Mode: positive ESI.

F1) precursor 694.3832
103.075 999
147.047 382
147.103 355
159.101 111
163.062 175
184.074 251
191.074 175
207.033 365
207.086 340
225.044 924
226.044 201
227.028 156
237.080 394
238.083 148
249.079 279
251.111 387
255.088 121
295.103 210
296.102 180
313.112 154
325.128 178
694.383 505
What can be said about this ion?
No formula scored well. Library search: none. tR 8.9 min.

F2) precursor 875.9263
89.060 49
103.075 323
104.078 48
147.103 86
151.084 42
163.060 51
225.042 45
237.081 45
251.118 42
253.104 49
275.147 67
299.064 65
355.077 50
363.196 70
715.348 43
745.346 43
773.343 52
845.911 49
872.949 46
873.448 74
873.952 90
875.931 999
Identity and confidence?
Losses from the precursor: CH2O to 845.911. By mass alone: 89.060 C4H9O2+. No formula scored well. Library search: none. tR 10.1 min.

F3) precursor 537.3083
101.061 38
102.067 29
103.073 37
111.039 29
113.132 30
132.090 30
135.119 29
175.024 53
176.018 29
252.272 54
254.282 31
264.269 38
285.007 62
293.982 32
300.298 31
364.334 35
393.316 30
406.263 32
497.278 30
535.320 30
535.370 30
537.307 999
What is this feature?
Best ion formula, uncertain: C31H47NaO4P+. Another ion of the same compound would help confirm this. tR 9.3 min.

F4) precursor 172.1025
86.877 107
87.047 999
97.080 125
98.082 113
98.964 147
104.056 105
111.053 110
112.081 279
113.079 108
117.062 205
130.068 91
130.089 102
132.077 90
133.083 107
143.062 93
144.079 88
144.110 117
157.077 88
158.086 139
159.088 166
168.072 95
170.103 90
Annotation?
Losses from the precursor: C2H4O2 to 112.081. No formula scored well. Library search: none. tR 11.0 min.

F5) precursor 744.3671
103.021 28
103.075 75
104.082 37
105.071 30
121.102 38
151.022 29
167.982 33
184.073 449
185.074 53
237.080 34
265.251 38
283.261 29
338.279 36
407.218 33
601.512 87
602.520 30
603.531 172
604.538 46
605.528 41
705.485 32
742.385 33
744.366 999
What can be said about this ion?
By mass alone: 121.102 C9H13+, 104.082 C3H10N3O+. No formula scored well. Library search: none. tR 8.9 min.

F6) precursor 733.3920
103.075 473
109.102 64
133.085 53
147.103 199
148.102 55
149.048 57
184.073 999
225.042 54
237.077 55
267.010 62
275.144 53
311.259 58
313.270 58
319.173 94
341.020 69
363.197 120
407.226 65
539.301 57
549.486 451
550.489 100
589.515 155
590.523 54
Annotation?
By mass alone: 109.102 C8H13+. No formula scored well. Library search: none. tR 9.1 min.

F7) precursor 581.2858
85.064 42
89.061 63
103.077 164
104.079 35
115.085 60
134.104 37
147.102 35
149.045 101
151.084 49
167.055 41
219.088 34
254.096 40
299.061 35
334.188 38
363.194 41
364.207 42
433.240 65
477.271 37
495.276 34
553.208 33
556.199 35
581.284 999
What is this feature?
By mass alone: 115.085 C5H11N2O+, 89.061 C4H9O2+. No formula scored well. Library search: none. tR 9.0 min.

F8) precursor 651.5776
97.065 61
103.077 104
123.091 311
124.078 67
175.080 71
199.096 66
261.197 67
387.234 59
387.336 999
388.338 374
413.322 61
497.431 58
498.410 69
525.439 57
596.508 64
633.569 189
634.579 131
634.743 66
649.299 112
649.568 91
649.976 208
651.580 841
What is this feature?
Losses from the precursor: H2O to 633.569. No formula scored well. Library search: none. tR 9.9 min.

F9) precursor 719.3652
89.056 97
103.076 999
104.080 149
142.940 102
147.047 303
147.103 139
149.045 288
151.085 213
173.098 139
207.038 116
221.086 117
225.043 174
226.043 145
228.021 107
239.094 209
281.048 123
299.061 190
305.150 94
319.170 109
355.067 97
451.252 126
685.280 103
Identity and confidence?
No formula scored well. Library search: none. tR 10.0 min.

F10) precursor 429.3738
89.062 115
101.059 102 C5H9O2+
109.104 164
137.137 90
151.079 95
151.147 88 C11H19+
156.990 90
165.090 999 C10H13O2+
166.095 213
170.082 115
173.087 106
173.139 90
177.089 139 C11H13O2+
189.161 120
191.108 177 C12H15O2+
261.190 106
268.121 108
368.398 102
370.221 92
409.190 100
427.318 120
429.372 157 C29H49O2+ precursor
What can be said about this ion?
Best ion formula, uncertain: C29H49O2+. Estimated probability 0.60. tR 10.9 min.

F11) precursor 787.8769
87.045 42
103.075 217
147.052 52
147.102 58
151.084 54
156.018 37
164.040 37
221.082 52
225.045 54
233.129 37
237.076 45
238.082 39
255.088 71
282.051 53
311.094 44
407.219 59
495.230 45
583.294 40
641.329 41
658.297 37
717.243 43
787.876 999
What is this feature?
By mass alone: 87.045 C4H7O2+. No formula scored well. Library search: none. tR 10.3 min.

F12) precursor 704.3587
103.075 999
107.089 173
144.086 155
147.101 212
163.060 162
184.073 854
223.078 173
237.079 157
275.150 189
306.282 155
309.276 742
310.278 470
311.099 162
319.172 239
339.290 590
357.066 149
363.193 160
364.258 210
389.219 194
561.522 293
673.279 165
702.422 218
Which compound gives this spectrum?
Tentative formulas, best first: C44H50NO7+ 0.08. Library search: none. tR 9.8 min.

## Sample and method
Instrument: maXis
Run details: method: C18 reversed phase, positive mode, LC-MS/MS, maXis Impact; run type: blank
Project: Swab background analysis of catchall buccal swabs
